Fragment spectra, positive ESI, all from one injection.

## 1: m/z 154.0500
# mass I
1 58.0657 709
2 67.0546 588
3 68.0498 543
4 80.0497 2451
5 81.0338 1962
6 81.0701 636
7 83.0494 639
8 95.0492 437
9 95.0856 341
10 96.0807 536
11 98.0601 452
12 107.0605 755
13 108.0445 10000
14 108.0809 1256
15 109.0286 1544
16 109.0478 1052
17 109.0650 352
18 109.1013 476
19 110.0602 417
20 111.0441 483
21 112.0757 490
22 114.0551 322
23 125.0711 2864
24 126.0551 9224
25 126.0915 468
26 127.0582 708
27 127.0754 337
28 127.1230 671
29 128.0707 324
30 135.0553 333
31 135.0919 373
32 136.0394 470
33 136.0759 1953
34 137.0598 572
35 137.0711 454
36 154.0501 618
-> Ion C7H8NO3+, likely [M+H]+ of C7H7NO3; structure open. Observed at 0.2 min.
Assigned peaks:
67.0546 = C5H7+ (C2HNO3 lost)
68.0498 = C4H6N+ (C3H2O3 lost)
80.0497 = C5H6N+ (C2H2O3 lost)
81.0338 = C5H5O+ (C2H3NO2 lost)
83.0494 = C5H7O+ (C2HNO2 lost)
95.0492 = C6H7O+ (CHNO2 lost)
98.0601 = C5H8NO+ (C2O2 lost)
108.0445 = C6H6NO+ (CH2O2 lost)
109.0286 = C6H5O2+ (CH3NO lost)
110.0602 = C6H8NO+ (CO2 lost)
111.0441 = C6H7O2+ (HNCO lost)
126.0551 = C6H8NO2+ (CO lost)
136.0394 = C7H6NO2+ (H2O lost)
154.0501 = C7H8NO3+ precursor

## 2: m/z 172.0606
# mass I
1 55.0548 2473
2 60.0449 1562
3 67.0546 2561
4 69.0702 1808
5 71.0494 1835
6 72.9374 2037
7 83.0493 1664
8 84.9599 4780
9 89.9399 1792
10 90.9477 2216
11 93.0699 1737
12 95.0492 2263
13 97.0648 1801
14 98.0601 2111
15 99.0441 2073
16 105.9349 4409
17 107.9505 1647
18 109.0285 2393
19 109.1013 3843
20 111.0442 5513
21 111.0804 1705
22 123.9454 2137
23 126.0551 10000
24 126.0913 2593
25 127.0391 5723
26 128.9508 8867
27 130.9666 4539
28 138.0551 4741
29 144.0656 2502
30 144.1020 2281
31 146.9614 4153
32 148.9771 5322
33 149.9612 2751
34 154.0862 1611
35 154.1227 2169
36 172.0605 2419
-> Ion formula C7H10NO4+; adduct and structure open. A better scan would help confirm this. Observed at 0.3 min.

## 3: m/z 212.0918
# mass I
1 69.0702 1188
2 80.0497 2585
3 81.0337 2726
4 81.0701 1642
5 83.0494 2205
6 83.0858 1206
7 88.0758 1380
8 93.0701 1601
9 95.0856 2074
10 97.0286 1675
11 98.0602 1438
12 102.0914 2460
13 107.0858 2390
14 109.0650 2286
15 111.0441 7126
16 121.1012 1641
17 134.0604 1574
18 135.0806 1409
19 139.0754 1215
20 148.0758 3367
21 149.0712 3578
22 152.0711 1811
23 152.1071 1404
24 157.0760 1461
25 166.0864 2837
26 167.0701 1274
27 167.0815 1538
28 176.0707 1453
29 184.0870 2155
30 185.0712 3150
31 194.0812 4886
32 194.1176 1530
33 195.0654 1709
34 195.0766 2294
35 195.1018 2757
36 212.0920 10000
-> Precursor loses H2O to 194.0812, CH2O2 to 166.0864, CH2O2 + H2O to 148.0758, C5H8O4 to 80.0497. By mass alone: 167.0815 C8H11N2O2+, 157.0760 C10H9N2+, 152.1071 C9H14NO+, 152.0711 C8H10NO2+, 135.0806 C9H11O+, 111.0441 C6H7O2+, 109.0650 C7H9O+, 107.0858 C8H11+, 102.0914 C5H12NO+, 98.0602 C5H8NO+, 97.0286 C5H5O2+, 95.0856 C7H11+, 93.0701 C7H9+, 88.0758 C4H10NO+, 83.0858 C6H11+, 83.0494 C5H7O+, 81.0701 C6H9+, 81.0337 C5H5O+, 80.0497 C5H6N+, 69.0702 C5H9+. Observed at 0.3 min.

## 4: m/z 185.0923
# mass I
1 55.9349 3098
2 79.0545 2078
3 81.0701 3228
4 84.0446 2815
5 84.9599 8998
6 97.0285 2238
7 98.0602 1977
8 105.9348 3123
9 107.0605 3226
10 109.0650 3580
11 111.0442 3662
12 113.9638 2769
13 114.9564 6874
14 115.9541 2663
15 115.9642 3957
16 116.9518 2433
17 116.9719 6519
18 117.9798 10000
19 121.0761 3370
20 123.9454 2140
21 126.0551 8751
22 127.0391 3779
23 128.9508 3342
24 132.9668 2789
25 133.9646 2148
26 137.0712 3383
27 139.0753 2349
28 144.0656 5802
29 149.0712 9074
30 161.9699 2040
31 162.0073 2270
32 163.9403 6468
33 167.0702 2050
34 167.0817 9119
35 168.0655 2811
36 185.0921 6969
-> Ion formula C8H13N2O3+; adduct and structure open. Observed at 0.4 min.

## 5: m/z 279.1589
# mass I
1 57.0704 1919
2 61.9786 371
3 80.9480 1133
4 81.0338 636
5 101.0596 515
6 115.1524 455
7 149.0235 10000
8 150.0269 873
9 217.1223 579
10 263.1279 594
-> Ion C16H23O4+, likely [M+H]+ of C16H22O4; structure open. Class: Benzene and substituted derivatives. Observed at 0.4 min.
Assigned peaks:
57.0704 = C4H9+
81.0338 = C5H5O+
101.0596 = C5H9O2+
149.0235 = C8H5O3+
217.1223 = C14H17O2+ (C2H6O2 lost)
263.1279 = C15H19O4+ (CH4 lost)
Possible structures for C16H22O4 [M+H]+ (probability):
Dibutyl phthalate, CCCCOC(=O)c1ccccc1C(=O)OCCCC (30%)
Diisobutyl phthalate, CC(C)COC(=O)c1ccccc1C(=O)OCC(C)C (6%)
none of these (64%)

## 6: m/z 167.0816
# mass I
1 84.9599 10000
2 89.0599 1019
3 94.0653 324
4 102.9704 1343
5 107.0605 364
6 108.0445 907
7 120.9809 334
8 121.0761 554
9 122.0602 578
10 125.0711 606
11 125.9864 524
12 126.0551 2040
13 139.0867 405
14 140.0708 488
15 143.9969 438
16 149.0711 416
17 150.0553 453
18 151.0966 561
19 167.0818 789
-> Ion C8H11N2O2+, likely [M+H]+ of C8H10N2O2; structure open. Some main peaks are unassigned, so the spectrum may be mixed. Observed at 0.4 min.

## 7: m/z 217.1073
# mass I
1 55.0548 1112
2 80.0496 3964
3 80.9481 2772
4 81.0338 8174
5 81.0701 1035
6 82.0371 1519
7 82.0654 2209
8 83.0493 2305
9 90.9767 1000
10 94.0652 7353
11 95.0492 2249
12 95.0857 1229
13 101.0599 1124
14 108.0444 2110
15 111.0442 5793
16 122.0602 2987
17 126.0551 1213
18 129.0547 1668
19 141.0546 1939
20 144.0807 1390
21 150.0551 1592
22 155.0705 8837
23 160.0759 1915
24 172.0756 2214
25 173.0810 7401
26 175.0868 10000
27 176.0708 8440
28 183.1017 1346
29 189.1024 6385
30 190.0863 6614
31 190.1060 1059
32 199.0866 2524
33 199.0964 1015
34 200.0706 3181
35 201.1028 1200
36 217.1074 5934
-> Precursor loses H2O to 199.0964, C6H10O5 to 55.0548. By mass alone: 173.0810 C8H13O4+, 155.0705 C8H11O3+, 144.0807 C10H10N+, 141.0546 C7H9O3+, 129.0547 C6H9O3+, 122.0602 C7H8NO+, 111.0442 C6H7O2+, 108.0444 C6H6NO+, 101.0599 C5H9O2+, 95.0857 C7H11+, 95.0492 C6H7O+, 94.0652 C6H8N+, 83.0493 C5H7O+, 82.0654 C5H8N+, 81.0701 C6H9+, 81.0338 C5H5O+, 80.0496 C5H6N+, 55.0548 C4H7+. Observed at 0.4 min.

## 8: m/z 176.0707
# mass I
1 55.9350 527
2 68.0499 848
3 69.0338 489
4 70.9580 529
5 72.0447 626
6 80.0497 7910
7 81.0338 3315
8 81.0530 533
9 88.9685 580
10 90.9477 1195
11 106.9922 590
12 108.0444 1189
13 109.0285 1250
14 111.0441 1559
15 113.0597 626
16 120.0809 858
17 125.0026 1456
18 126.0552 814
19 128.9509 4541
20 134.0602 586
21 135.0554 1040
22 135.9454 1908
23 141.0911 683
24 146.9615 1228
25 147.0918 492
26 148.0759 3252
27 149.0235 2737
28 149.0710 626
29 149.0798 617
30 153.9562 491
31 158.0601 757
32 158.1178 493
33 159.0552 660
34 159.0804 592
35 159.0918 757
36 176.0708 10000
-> Ion C10H10NO2+, likely [M+H]+ of C10H9NO2; structure open. A better scan would help confirm this. Observed at 0.5 min.
Assigned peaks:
68.0499 = C4H6N+
69.0338 = C4H5O+
72.0447 = C3H6NO+
80.0497 = C5H6N+ (C5H4O2 lost)
81.0338 = C5H5O+ (C5H5NO lost)
108.0444 = C6H6NO+ (C4H4O lost)
109.0285 = C6H5O2+ (C4H5N lost)
111.0441 = C6H7O2+ (C4H3N lost)
120.0809 = C8H10N+ (C2O2 lost)
126.0552 = C6H8NO2+ (C4H2 lost)
134.0602 = C8H8NO+ (C2H2O lost)
148.0759 = C9H10NO+ (CO lost)
158.0601 = C10H8NO+ (H2O lost)
176.0708 = C10H10NO2+ precursor
Possible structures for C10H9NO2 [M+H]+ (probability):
O=Cc1cccn1Cc1ccco1 (16%)
none of these (84%)

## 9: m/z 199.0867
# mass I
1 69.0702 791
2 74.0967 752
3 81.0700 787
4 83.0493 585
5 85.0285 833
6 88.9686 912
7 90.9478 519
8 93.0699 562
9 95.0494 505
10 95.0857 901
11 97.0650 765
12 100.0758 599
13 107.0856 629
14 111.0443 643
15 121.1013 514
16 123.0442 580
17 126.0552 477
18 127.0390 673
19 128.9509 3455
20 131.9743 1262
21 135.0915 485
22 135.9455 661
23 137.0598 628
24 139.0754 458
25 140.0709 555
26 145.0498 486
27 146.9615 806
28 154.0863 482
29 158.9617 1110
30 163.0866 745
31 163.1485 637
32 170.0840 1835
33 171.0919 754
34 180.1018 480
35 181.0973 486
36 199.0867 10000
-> Precursor loses CO to 171.0919. By mass alone: 171.0919 C11H11N2+, 135.0915 C8H11N2+, 121.1013 C9H13+, 107.0856 C8H11+, 97.0650 C6H9O+, 95.0857 C7H11+, 95.0494 C6H7O+, 93.0699 C7H9+, 83.0493 C5H7O+, 81.0700 C6H9+, 74.0967 C4H12N+, 69.0702 C5H9+. Observed at 0.5 min.

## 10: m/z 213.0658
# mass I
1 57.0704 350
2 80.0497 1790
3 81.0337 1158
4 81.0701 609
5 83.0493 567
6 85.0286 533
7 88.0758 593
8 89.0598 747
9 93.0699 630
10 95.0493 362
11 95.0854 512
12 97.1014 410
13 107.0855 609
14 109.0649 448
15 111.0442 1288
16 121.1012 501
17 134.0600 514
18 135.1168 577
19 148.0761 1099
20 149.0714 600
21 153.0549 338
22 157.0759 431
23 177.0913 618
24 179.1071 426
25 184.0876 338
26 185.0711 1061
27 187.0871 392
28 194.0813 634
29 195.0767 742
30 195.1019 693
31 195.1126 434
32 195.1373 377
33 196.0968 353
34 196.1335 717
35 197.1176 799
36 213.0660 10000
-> Ion formula probably C12H9N2O2+. A better scan would help confirm this. Observed at 0.5 min.

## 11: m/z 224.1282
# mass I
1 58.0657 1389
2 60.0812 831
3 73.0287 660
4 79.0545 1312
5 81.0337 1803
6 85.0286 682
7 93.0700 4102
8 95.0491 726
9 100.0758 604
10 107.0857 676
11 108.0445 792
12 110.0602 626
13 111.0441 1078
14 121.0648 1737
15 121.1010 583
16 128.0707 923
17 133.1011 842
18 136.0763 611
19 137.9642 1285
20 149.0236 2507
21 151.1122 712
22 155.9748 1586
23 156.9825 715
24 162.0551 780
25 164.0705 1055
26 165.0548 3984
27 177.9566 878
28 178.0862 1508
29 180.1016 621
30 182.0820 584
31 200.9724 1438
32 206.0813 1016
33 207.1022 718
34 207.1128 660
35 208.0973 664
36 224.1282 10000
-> Ion formula probably C12H18NO3+. Observed at 0.5 min.
Assigned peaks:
58.0657 = C3H8N+
60.0812 = C3H10N+
73.0287 = C3H5O2+
79.0545 = C6H7+
81.0337 = C5H5O+
85.0286 = C4H5O2+
93.0700 = C7H9+
95.0491 = C6H7O+
100.0758 = C5H10NO+
107.0857 = C8H11+
108.0445 = C6H6NO+
110.0602 = C6H8NO+
111.0441 = C6H7O2+
121.0648 = C8H9O+
121.1010 = C9H13+
128.0707 = C6H10NO2+ (C6H8O lost)
133.1011 = C10H13+ (C2H5NO3 lost)
136.0763 = C8H10NO+ (C4H8O2 lost)
151.1122 = C10H15O+ (C2H3NO2 lost)
162.0551 = C9H8NO2+ (C3H10O lost)
164.0705 = C9H10NO2+ (C3H8O lost)
165.0548 = C9H9O3+ (C3H9N lost)
178.0862 = C10H12NO2+ (C2H6O lost)
180.1016 = C10H14NO2+ (C2H4O lost)
182.0820 = C9H12NO3+ (C3H6 lost)
207.1022 = C12H15O3+ (NH3 lost)
208.0973 = C11H14NO3+ (CH4 lost)
224.1282 = C12H18NO3+ precursor

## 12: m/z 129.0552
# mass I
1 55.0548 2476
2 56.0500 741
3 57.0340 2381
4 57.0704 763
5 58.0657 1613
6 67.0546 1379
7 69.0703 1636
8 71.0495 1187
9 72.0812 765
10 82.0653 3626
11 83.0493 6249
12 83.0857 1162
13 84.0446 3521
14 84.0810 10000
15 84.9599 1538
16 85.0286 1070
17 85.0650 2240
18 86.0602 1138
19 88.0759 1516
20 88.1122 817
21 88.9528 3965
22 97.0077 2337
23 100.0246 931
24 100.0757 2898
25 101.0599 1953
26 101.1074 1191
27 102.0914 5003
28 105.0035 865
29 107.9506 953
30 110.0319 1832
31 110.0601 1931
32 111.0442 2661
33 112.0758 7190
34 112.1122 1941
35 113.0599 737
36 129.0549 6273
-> Precursor loses H2O to 111.0442, CO2 to 85.0650, CH2O2 to 83.0493, C2H2O3 to 55.0548. By mass alone: 113.0599 C6H9O2+, 111.0442 C6H7O2+, 101.0599 C5H9O2+, 85.0650 C5H9O+, 85.0286 C4H5O2+, 84.0446 C4H6NO+, 83.0493 C5H7O+, 71.0495 C4H7O+, 69.0703 C5H9+, 67.0546 C5H7+, 57.0704 C4H9+, 57.0340 C3H5O+, 56.0500 C3H6N+, 55.0548 C4H7+. Often a marker: 84.0446 (glutamate or glutamine fragment); isomers are possible. Observed at 0.5 min.

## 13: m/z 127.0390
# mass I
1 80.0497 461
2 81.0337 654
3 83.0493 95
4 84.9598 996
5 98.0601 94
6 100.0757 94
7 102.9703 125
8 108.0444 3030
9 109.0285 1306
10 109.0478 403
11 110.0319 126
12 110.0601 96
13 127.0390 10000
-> Ion formula C6H7O3+; adduct and structure open. Observed at 0.6 min.

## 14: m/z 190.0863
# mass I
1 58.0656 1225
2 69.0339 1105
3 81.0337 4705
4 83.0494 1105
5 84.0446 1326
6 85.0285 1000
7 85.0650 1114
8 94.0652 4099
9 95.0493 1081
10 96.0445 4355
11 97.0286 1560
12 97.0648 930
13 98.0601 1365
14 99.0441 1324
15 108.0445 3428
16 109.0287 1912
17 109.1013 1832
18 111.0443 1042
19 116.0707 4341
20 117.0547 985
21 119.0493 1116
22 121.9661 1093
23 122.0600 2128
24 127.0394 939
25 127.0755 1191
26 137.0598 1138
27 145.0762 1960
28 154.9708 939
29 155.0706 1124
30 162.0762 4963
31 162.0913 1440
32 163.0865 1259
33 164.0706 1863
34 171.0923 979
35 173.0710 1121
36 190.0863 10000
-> Ion formula probably C11H12NO2+. Observed at 0.6 min.
Assigned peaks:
58.0656 = C3H8N+
69.0339 = C4H5O+
81.0337 = C5H5O+
83.0494 = C5H7O+
84.0446 = C4H6NO+
85.0285 = C4H5O2+
85.0650 = C5H9O+
94.0652 = C6H8N+ (C5H4O2 lost)
95.0493 = C6H7O+ (C5H5NO lost)
96.0445 = C5H6NO+ (C6H6O lost)
97.0286 = C5H5O2+ (C6H7N lost)
97.0648 = C6H9O+ (C5H3NO lost)
98.0601 = C5H8NO+ (C6H4O lost)
99.0441 = C5H7O2+ (C6H5N lost)
108.0445 = C6H6NO+ (C5H6O lost)
109.0287 = C6H5O2+ (C5H7N lost)
111.0443 = C6H7O2+ (C5H5N lost)
119.0493 = C8H7O+ (C3H5NO lost)
122.0600 = C7H8NO+ (C4H4O lost)
137.0598 = C8H9O2+ (C3H3N lost)
162.0913 = C10H12NO+ (CO lost)
164.0706 = C9H10NO2+ (C2H2 lost)
190.0863 = C11H12NO2+ precursor

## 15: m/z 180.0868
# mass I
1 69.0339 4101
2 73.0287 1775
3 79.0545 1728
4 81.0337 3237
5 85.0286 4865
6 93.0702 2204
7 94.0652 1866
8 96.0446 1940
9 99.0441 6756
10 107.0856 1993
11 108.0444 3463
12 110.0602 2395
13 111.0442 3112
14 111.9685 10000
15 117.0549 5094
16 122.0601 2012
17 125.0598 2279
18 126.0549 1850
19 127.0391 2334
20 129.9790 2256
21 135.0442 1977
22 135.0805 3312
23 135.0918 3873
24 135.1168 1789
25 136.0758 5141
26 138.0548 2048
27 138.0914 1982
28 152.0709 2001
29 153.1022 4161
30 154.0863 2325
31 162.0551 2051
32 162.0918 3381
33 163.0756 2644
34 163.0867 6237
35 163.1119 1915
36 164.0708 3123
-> Ion formula probably C6H14NO5+. Observed at 0.6 min.

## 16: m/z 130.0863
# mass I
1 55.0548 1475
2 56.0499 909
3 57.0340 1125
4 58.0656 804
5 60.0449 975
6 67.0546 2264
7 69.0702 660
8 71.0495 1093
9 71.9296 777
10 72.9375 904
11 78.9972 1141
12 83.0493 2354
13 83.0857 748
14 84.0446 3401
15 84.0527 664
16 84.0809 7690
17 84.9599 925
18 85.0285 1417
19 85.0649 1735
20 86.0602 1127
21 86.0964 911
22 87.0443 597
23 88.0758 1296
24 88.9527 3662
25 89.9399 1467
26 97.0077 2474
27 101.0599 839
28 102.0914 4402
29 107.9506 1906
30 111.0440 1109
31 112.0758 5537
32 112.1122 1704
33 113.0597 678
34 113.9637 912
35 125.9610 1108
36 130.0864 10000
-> Ion C6H12NO2+, likely [M+H]+ of C6H11NO2; structure open. Observed at 0.7 min.
Assigned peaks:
55.0548 = C4H7+ (C2H5NO2 lost)
56.0499 = C3H6N+ (C3H6O2 lost)
57.0340 = C3H5O+ (C3H7NO lost)
58.0656 = C3H8N+ (C3H4O2 lost)
60.0449 = C2H6NO+ (C4H6O lost)
67.0546 = C5H7+ (CH5NO2 lost)
69.0702 = C5H9+ (CH3NO2 lost)
71.0495 = C4H7O+ (C2H5NO lost)
83.0493 = C5H7O+ (CH5NO lost)
84.0446 = C4H6NO+ (C2H6O lost)
84.0809 = C5H10N+ (CH2O2 lost)
85.0285 = C4H5O2+ (C2H7N lost)
85.0649 = C5H9O+ (CH3NO lost)
86.0602 = C4H8NO+ (C2H4O lost)
86.0964 = C5H12N+ (CO2 lost)
87.0443 = C4H7O2+ (C2H5N lost)
88.0758 = C4H10NO+ (C2H2O lost)
101.0599 = C5H9O2+ (CH3N lost)
102.0914 = C5H12NO+ (CO lost)
112.0758 = C6H10NO+ (H2O lost)
113.0597 = C6H9O2+ (NH3 lost)
130.0864 = C6H12NO2+ precursor

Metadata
MS platform: Q Exactive
Run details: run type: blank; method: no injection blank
Tags: Human milk, Breastmilk
